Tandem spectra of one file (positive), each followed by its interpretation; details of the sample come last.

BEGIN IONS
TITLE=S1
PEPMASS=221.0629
84.0877 5
84.9660 6
107.0654 19
108.0738 77
109.0796 5
120.0858 39
146.0691 9
158.9788 6
159.0833 9
169.0669 7
170.9674 7
174.9918 6
176.9874 14
185.0865 65 C9H14ClN2+ (loss of HCl)
186.0941 100
187.0956 7
214.9587 6
221.0601 12 C9H15Cl2N2+ (precursor)
END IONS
Tentative composition C9H15Cl2N2+. A better scan would help confirm this. RT = 105 s

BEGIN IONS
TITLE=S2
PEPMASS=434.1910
84.0875 5
120.0866 12
127.0923 13
129.1069 6
137.0497 14
147.1177 7 C11H15+
153.0451 11
159.0640 6
162.0631 5
166.0918 10 C6H16NO2S+
169.1017 46 C13H13+
170.1044 6
183.1199 8 C11H19S+
201.0739 33 C13H13S+
235.0626 7
240.1720 9 C12H22N3O2+
257.2021 6
267.1849 7
272.1437 9 C12H22N3O2S+
289.1747 7
304.1175 7 C12H22N3O2S2+
306.1340 11 C12H24N3O2S2+
323.1592 18 C12H27N4O2S2+
374.1745 10
392.1823 24 C15H30N5O3S2+ (loss of C2H2O)
416.1794 12 C17H30N5O3S2+ (loss of H2O)
417.1748 8
434.1918 100 C17H32N5O4S2+ (precursor)
END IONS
Likely formula C17H31N5O4S2 ([M+H]+, ion C17H32N5O4S2+). A better scan would help confirm this. RT = 44 s

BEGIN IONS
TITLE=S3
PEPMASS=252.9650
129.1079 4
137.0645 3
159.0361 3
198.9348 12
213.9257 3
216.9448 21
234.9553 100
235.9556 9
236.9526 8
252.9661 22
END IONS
Likely inorganic or metal-containing ion. RT = 115 s

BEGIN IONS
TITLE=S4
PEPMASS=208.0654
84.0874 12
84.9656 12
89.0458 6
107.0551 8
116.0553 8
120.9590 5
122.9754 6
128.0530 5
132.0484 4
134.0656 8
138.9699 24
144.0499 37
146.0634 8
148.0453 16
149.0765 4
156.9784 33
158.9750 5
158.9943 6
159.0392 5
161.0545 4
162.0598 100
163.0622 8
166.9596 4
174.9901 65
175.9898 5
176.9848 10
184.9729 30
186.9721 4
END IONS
Likely formula C7H13NO4S ([M+H]+, ion C7H14NO4S+). Some main peaks are unassigned, so the spectrum may be mixed. RT = 83 s

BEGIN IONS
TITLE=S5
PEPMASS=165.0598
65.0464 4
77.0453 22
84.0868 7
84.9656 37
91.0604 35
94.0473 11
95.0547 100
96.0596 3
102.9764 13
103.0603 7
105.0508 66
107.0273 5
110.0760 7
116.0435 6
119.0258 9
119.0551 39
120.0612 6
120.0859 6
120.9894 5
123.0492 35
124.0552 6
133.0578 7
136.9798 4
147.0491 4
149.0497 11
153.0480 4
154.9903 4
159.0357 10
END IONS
Likely inorganic or metal-containing ion. A better scan would help confirm this. RT = 29 s

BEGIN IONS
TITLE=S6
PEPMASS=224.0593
106.0713 5
107.0542 4
116.0546 13 C5H10NS+
132.0851 4
134.0656 22 C5H12NOS+ (loss of C2H2O4)
144.0501 23 C6H10NOS+ (loss of CH4O4)
162.0598 100 C6H12NO2S+ (loss of CH2O3)
163.0627 7
164.0385 9 C5H10NO3S+ (loss of C2H4O2)
178.0776 4
END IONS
Tentative composition C7H14NO5S+. This ion alone may not settle the call. RT = 47 s

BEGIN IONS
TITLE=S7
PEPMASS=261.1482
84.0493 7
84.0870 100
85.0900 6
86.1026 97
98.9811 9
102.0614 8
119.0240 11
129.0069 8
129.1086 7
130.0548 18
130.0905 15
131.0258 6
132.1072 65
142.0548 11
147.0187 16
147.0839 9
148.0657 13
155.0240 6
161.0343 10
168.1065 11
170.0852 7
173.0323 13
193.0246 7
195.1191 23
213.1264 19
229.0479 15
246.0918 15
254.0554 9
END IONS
Tentative composition C11H21N2O5+. A better scan would help confirm this. Some main peaks are unassigned, so the spectrum may be mixed. RT = 34 s

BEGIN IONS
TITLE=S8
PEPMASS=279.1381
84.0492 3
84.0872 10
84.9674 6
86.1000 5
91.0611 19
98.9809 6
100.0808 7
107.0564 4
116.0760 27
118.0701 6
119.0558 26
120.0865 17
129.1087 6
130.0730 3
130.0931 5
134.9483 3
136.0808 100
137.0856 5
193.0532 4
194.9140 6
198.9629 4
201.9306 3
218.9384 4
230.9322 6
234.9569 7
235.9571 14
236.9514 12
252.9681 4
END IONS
Tentative composition C14H19N2O4+. A better scan would help confirm this. Some main peaks are unassigned, so the spectrum may be mixed. RT = 115 s

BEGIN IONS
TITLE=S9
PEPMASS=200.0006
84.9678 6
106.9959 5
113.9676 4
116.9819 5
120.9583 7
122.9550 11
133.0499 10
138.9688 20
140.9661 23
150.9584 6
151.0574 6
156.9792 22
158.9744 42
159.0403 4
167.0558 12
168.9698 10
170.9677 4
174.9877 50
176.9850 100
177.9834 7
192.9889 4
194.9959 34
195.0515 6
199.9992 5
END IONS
Likely inorganic or metal-containing ion. RT = 93 s

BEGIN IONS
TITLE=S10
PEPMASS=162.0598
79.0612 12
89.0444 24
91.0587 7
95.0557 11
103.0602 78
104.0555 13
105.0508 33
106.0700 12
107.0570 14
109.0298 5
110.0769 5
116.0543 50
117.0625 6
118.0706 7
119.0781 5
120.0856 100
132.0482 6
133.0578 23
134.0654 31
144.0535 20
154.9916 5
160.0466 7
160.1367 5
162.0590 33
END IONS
Tentative composition C6H12NO2S+. A better scan would help confirm this. Some main peaks are unassigned, so the spectrum may be mixed. RT = 42 s

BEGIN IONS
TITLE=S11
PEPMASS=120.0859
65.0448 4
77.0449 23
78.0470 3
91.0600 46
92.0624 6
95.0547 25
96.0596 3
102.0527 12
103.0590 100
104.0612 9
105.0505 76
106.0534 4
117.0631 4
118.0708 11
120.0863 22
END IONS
Tentative composition C5H14NS+. This spectrum alone may not be enough to confirm it. Some main peaks are unassigned, so the spectrum may be mixed. RT = 40 s

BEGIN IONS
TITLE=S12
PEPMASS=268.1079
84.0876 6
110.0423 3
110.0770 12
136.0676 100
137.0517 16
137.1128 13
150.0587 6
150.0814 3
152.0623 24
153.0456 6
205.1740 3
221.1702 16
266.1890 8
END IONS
Tentative composition C10H14N5O4+. A better scan would help confirm this. Some main peaks are unassigned, so the spectrum may be mixed. RT = 37 s

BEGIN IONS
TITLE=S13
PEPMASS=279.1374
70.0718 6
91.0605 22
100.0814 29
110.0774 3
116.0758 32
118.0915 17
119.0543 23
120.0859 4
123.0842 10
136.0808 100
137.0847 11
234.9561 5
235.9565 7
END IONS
Tentative composition C14H19N2O4+. A better scan would help confirm this. Some main peaks are unassigned, so the spectrum may be mixed. RT = 94 s

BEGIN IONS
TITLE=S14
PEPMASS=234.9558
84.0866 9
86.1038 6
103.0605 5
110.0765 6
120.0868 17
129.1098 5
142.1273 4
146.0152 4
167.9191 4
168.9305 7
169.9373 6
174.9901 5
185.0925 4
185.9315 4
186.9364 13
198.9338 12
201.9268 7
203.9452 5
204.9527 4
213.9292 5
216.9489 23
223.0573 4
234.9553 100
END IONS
Likely inorganic or metal-containing ion. RT = 80 s

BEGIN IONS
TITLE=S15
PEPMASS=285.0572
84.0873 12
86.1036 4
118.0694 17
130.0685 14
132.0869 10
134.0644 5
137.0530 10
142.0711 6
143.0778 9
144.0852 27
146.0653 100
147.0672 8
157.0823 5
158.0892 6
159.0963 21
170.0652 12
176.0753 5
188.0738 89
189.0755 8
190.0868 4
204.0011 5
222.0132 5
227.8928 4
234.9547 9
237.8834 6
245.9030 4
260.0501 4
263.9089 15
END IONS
Ion formula C11H13N2O5S+; adduct and structure open. Some main peaks are unassigned, so the spectrum may be mixed. RT = 71 s

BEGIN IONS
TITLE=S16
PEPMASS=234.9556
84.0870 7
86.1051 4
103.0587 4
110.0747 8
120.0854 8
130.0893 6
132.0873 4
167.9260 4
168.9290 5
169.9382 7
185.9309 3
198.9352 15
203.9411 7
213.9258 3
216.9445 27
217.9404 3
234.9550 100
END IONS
Likely inorganic or metal-containing ion. RT = 114 s

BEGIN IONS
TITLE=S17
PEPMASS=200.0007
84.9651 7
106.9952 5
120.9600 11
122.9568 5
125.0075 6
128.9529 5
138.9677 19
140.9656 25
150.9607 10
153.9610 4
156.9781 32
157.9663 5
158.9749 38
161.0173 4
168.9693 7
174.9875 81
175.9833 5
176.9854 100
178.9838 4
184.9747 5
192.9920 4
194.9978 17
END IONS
Likely inorganic or metal-containing ion. RT = 122 s

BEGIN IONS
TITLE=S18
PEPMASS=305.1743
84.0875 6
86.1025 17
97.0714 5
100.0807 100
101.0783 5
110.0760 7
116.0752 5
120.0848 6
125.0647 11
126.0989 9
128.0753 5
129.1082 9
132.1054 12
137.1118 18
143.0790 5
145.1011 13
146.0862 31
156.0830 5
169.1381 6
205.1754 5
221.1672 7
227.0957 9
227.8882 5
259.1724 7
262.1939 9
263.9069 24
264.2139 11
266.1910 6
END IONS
Tentative composition C13H25N2O6+. A better scan would help confirm this. Some main peaks are unassigned, so the spectrum may be mixed. RT = 130 s

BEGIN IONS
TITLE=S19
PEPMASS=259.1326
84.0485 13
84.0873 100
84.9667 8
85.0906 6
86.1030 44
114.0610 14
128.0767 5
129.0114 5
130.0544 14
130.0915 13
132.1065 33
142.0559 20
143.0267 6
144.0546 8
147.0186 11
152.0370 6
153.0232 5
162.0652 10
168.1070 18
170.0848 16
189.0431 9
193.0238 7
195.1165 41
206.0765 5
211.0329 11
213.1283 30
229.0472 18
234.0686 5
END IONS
Mass differences fit CH2O2 to 213.1283, CH2O2 + H2O to 195.1165. RT = 30 s

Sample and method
Organism: Mus musculus
Mass spectrometer: impact
Extract: 50% methanol
Health: Chagas disease (infected)
Treatment: Trypanosoma cruzi infection (CL+Luc)
Infection phase: post
Time: day 17 post-infection
Latitude and longitude as deposited: 32.84 N, 117.26 W
Material: feces
Method: LC-MS C18 positive ESI, maXis Impact
